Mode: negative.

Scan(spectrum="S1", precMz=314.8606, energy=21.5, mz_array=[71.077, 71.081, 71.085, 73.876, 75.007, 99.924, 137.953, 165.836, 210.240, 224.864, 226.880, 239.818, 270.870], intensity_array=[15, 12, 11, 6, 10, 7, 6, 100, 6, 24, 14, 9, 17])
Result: Likely inorganic or metal-containing ion. Estimated probability 0.65. tR 217 s.

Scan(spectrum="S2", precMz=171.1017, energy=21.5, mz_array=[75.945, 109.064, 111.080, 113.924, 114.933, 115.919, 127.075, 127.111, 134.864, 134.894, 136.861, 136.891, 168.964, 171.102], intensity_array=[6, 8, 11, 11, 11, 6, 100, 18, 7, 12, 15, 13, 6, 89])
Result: Not annotated. The spectrum may be mixed. tR 186 s.

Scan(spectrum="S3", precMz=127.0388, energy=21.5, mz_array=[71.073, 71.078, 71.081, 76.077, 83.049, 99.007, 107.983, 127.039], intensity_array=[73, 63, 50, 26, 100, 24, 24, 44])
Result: Neutral losses: C2H4 to 99.007, CO2 to 83.049. tR 416 s.

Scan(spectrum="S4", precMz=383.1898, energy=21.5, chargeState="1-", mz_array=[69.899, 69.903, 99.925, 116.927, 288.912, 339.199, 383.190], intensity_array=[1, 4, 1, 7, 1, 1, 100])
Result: Likely iron adduct ion: FeC16H38NO3Cl-. Estimated probability 0.51. tR 530 s.

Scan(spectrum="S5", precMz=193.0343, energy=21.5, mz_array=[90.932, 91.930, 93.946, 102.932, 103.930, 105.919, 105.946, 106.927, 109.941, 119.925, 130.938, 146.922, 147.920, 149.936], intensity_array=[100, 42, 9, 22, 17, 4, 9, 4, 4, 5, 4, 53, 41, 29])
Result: Likely inorganic or metal-containing ion. Estimated probability 0.80. The spectrum may be mixed. tR 127 s.

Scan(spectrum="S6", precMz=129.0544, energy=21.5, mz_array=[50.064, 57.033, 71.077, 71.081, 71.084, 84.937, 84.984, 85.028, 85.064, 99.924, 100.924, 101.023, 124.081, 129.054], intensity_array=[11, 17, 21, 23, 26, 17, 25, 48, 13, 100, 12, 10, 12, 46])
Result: Unknown. The spectrum may be mixed. tR 102 s.

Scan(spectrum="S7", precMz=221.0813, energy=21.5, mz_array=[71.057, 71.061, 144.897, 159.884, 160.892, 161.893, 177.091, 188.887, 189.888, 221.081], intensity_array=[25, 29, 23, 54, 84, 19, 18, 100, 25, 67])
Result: Tentative composition C12H13O4-. Some main peaks are unassigned, so the spectrum may be mixed. The spectrum may be mixed. tR 419 s.

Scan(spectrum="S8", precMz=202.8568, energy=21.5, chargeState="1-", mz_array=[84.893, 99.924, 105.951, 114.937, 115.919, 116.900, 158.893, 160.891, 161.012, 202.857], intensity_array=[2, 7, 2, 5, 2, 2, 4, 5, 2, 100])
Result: Likely inorganic or metal-containing ion. Estimated probability 0.80. tR 13 s.

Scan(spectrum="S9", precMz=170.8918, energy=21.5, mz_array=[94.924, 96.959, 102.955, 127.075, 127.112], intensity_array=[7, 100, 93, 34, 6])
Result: Likely inorganic or metal-containing ion. Estimated probability 0.65. The spectrum may be mixed. tR 58 s.

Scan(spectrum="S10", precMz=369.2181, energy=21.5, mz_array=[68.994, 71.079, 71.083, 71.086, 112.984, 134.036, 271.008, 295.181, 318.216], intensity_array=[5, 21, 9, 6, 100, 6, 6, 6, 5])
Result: No annotation. tR 81 s.

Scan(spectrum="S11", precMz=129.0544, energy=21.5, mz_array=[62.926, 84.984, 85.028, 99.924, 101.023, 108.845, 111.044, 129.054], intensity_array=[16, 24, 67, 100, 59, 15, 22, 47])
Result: Neutral losses: C2H4 to 101.023. The spectrum may be mixed. tR 360 s.

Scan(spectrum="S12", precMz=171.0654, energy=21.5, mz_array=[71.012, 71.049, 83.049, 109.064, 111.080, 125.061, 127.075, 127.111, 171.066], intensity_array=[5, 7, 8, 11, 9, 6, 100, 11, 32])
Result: Neutral losses: CO2 to 127.075. The spectrum may be mixed. tR 248 s.

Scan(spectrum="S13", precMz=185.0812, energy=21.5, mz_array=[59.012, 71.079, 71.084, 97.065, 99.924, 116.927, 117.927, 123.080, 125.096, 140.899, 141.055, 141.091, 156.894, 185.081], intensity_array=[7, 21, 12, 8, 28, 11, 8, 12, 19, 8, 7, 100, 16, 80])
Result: Neutral losses: CO2 to 141.091. tR 8 s.

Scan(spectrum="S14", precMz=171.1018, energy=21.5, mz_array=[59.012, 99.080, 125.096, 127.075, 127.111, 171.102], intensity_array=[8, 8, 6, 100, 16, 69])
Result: Tentative composition C9H15O3-. The spectrum may be mixed. tR 512 s.

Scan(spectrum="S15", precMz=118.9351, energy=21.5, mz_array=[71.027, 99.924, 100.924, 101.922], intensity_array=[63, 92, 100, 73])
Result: Likely inorganic or metal-containing ion. Estimated probability 0.65. The spectrum may be mixed. tR 11 s.

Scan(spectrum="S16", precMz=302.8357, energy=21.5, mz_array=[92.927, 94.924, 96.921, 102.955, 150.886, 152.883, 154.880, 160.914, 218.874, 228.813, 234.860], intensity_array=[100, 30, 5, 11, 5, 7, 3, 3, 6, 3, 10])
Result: Likely inorganic or metal-containing ion. Estimated probability 0.80. tR 55 s.

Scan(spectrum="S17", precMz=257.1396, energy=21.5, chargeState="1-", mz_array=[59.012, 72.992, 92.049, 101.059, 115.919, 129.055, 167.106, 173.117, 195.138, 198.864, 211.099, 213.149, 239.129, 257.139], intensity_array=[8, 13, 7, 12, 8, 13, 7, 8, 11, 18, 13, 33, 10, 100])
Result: The ion is C13H21O5-. tR 66 s.

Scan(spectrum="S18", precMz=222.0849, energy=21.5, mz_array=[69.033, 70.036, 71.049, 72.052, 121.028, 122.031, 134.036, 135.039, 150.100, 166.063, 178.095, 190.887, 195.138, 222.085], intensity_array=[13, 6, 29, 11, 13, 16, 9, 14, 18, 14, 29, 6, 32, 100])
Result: Neutral losses: CO2 to 178.095. tR 68 s.

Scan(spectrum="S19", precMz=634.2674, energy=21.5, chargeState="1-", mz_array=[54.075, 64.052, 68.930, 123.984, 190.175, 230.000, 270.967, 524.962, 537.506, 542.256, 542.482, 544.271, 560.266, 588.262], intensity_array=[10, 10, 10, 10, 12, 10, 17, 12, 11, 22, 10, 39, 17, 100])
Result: Neutral losses: CH2O2 to 588.262, C2H2O3 to 560.266. tR 208 s.

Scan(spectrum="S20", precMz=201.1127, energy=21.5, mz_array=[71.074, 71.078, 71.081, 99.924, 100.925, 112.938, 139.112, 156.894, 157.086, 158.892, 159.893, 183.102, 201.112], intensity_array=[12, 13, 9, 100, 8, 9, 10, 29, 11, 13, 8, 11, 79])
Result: Likely inorganic or metal-containing ion. A better scan would help confirm this. Estimated probability 0.78. The spectrum may be mixed. tR 552 s.

Scan(spectrum="S21", precMz=818.5549, energy=21.5, chargeState="1-", mz_array=[69.885, 70.058, 70.062, 96.975, 255.233, 295.228, 758.533, 770.906], intensity_array=[4, 25, 8, 3, 11, 37, 100, 4], ion=["", "", "", "", "C16H31O2-", "C18H31O3-", "C41H77NO9P-", ""])
Result: A weak lead: PC 34:2;O, C42H80NO9P, [M+HCOO]-. Estimated probability 0.67. tR 564 s.

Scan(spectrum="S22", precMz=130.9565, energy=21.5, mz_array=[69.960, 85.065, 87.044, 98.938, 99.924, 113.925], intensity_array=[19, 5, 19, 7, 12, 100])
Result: Likely inorganic or metal-containing ion. Estimated probability 0.65. The spectrum may be mixed. tR 51 s.

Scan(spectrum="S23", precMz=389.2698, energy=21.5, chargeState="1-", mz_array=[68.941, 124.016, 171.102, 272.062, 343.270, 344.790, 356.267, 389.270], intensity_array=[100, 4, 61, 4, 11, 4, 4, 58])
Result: Tentative composition C24H37O4-. A better scan would help confirm this. tR 147 s.

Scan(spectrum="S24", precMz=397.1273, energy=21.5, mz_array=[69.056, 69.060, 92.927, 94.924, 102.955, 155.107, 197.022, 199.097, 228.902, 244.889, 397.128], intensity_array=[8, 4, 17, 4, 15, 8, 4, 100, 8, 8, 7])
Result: Formula candidates: C16H26ClO9- (26% of fragment height). tR 57 s.

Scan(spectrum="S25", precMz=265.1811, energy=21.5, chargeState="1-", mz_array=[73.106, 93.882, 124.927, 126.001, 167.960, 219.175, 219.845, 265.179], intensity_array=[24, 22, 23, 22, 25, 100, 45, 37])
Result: The ion is C16H25O3-. tR 273 s.

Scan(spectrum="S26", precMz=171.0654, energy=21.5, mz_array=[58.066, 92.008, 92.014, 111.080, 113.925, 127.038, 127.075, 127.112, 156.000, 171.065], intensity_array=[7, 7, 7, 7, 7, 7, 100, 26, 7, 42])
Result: Neutral losses: CO2 to 127.075. tR 446 s.

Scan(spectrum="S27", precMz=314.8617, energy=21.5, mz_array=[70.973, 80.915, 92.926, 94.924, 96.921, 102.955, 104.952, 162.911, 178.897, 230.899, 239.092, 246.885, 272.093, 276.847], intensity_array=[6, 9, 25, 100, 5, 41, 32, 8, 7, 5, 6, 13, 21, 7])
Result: Likely inorganic or metal-containing ion. Estimated probability 0.80. tR 57 s.

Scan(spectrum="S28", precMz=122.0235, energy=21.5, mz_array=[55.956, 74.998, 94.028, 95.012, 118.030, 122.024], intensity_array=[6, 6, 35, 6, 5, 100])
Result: Neutral losses: HCN to 95.012, CO to 94.028. tR 10 s.

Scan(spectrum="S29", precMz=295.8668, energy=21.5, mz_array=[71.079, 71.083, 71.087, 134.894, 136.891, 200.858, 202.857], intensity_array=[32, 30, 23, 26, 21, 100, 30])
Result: Likely inorganic or metal-containing ion. Estimated probability 0.80. tR 14 s.

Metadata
Sample origin: Solanum lycopersicum
Instrument: Thermo Q Exactive Plus Orbitrap
Sample: material: roots; method: C30 reversed phase, negative mode; strain: Moneymaker; treatment: control (no waterlogging); extract: isopropanol/chloroform/methanol lipid extraction; chromatography: Reversed phase; Thermo Accucore C30 (150 x 2.1mm,2.6um)
Title: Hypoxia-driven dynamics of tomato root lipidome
